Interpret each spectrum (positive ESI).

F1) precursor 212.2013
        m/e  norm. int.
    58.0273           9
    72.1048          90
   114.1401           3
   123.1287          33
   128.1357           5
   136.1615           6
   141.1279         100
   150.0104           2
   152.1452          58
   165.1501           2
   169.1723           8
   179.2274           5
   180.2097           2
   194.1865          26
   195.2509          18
Ion formula probably C13H26NO+. Retention time: 1767 s.

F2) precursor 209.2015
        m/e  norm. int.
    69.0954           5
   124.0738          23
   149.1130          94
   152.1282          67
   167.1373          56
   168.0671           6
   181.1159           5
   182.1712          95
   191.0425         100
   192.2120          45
Ion formula probably C13H25N2+. This scan alone may not settle the call. Retention time: 1778 s.

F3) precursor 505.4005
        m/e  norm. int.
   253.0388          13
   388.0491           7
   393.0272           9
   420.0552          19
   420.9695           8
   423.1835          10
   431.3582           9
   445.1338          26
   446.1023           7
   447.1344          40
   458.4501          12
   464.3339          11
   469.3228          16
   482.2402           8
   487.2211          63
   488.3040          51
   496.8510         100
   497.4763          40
Ion formula probably C30H53N2O4+. This scan alone may not settle the call. Some main peaks are unassigned, so the spectrum may be mixed. Retention time: 1785 s.

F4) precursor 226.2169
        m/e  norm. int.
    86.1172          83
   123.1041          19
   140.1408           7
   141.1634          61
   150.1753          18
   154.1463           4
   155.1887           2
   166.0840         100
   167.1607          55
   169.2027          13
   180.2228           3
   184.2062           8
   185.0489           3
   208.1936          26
Ion formula probably C14H28NO+. This scan alone may not settle the call. Retention time: 1786 s.

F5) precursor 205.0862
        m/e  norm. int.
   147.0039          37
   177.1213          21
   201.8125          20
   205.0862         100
Ion formula probably C12H13O3+. Retention time: 1786 s.

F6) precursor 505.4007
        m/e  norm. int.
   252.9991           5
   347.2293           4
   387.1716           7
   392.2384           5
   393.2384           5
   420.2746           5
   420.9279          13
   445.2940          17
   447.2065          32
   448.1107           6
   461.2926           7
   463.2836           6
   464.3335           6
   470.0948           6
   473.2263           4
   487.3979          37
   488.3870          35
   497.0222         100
Ion formula probably C30H53N2O4+. This scan alone may not settle the call. Some main peaks are unassigned, so the spectrum may be mixed. Retention time: 1795 s.

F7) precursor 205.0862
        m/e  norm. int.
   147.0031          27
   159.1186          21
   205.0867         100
Ion formula probably C12H13O3+. This scan alone may not settle the call. Retention time: 1797 s.

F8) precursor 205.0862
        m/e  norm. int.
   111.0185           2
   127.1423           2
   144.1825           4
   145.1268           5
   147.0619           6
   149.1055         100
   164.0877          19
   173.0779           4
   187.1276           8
Ion formula probably C12H13O3+. This scan alone may not settle the call. Some main peaks are unassigned, so the spectrum may be mixed. Retention time: 1797 s.

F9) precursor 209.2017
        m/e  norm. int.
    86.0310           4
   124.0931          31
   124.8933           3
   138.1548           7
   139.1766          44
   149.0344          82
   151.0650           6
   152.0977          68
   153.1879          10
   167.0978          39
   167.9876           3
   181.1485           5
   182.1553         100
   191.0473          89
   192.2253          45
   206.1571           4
The ion is C13H25N2+. This scan alone may not settle the call. Retention time: 1800 s.

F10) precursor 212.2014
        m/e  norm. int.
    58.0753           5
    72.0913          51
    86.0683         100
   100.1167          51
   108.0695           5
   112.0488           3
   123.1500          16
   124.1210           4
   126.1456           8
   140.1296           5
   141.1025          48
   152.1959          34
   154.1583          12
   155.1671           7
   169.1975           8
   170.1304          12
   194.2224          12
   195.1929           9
Ion formula probably C13H26NO+. This scan alone may not settle the call. Some main peaks are unassigned, so the spectrum may be mixed. Retention time: 1802 s.

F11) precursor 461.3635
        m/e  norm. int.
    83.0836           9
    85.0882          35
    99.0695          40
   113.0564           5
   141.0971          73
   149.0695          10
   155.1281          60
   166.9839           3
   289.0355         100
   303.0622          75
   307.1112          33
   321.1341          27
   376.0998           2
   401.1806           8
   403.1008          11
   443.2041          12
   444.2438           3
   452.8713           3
Ion formula probably C29H49O4+. Another ion of the same compound would help confirm this. Some main peaks are unassigned, so the spectrum may be mixed. Retention time: 1803 s.

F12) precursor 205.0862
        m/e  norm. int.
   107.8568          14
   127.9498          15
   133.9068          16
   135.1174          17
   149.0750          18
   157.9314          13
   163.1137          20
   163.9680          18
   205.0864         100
Ion formula probably C12H13O3+. This scan alone may not settle the call. Retention time: 1808 s.

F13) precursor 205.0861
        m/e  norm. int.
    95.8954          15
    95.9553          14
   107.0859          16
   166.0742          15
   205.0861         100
Ion formula probably C12H13O3+. Retention time: 1819 s.

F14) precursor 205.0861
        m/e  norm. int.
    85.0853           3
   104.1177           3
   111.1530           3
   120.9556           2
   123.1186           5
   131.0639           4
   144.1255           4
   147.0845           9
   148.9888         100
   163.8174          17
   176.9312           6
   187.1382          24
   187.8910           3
Ion formula probably C12H13O3+. This scan alone may not settle the call. Some main peaks are unassigned, so the spectrum may be mixed. Retention time: 1820 s.

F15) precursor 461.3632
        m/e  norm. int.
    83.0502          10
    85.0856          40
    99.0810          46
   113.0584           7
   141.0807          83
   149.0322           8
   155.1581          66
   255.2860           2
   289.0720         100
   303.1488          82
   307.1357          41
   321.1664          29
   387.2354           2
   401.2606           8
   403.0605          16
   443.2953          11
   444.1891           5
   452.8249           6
Ion formula probably C29H49O4+. Another ion of the same compound would help confirm this. Some main peaks are unassigned, so the spectrum may be mixed. Retention time: 1826 s.

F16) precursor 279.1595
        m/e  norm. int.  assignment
   149.0238         100   C8H5O3+
   279.1572           3 precursor
[M+H]+ of C16H22O4; a weak lead is Dibutyl phthalate, CCCCOC(=O)c1ccccc1C(=O)OCCCC or something close to it. This scan alone may not settle the call. Confidence 0.65. Retention time: 1826 s.
Possible structures for C16H22O4 [M+H]+ (probability): Dibutyl phthalate, CCCCOC(=O)c1ccccc1C(=O)OCCCC: 47% | Octyl hydrogen phthalate, CCCCCCCCOC(=O)c1ccccc1C(=O)O: 5% | Diisobutyl phthalate, CC(C)COC(=O)c1ccccc1C(=O)OCC(C)C: 5% | something else: 43%

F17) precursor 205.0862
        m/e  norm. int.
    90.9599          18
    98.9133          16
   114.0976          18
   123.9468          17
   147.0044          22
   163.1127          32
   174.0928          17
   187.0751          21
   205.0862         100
Ion formula probably C12H13O3+. Retention time: 1830 s.

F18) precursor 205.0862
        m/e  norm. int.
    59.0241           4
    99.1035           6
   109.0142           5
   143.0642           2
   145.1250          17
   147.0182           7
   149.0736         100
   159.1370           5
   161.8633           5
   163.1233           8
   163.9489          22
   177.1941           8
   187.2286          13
Ion formula probably C12H13O3+. This scan alone may not settle the call. Some main peaks are unassigned, so the spectrum may be mixed. Retention time: 1831 s.

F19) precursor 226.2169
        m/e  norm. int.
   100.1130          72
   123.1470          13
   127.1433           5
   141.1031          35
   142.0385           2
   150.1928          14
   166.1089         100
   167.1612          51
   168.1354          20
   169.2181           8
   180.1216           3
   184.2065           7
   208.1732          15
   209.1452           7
Ion formula probably C14H28NO+. This scan alone may not settle the call. Retention time: 1832 s.

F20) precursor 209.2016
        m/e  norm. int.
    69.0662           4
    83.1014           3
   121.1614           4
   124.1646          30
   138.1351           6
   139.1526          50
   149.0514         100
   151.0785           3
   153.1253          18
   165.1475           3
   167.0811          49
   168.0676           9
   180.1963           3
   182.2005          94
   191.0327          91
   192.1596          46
Reads as siloxane background ion. This scan alone may not settle the call. Confidence 0.93. Retention time: 1834 s.

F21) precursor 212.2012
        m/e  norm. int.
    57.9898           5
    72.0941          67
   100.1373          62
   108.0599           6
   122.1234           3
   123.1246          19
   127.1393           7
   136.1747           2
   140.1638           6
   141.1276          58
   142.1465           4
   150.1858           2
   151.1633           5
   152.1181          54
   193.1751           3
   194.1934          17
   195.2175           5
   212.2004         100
Ion formula probably C13H26NO+. Retention time: 1835 s.

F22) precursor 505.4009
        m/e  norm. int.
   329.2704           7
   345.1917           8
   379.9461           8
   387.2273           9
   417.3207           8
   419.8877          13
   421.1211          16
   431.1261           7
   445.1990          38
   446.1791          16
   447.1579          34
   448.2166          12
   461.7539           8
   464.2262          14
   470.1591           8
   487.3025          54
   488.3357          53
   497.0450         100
Ion formula probably C30H53N2O4+. This scan alone may not settle the call. Some main peaks are unassigned, so the spectrum may be mixed. Retention time: 1841 s.

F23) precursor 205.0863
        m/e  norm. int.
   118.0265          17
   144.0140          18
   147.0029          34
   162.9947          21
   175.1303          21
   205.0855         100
Ion formula probably C12H13O3+. Retention time: 1842 s.

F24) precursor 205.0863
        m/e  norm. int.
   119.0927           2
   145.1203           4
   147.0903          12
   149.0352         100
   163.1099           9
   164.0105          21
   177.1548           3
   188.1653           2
Ion formula probably C12H13O3+. This scan alone may not settle the call. Some main peaks are unassigned, so the spectrum may be mixed. Retention time: 1842 s.

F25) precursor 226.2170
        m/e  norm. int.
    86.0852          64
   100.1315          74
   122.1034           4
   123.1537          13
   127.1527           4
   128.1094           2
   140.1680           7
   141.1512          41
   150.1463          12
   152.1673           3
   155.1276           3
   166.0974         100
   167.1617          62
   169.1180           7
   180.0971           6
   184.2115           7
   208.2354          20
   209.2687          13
Ion formula probably C14H28NO+. This scan alone may not settle the call. Some main peaks are unassigned, so the spectrum may be mixed. Retention time: 1843 s.

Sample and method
MS platform: LTQ Velos ETD
Run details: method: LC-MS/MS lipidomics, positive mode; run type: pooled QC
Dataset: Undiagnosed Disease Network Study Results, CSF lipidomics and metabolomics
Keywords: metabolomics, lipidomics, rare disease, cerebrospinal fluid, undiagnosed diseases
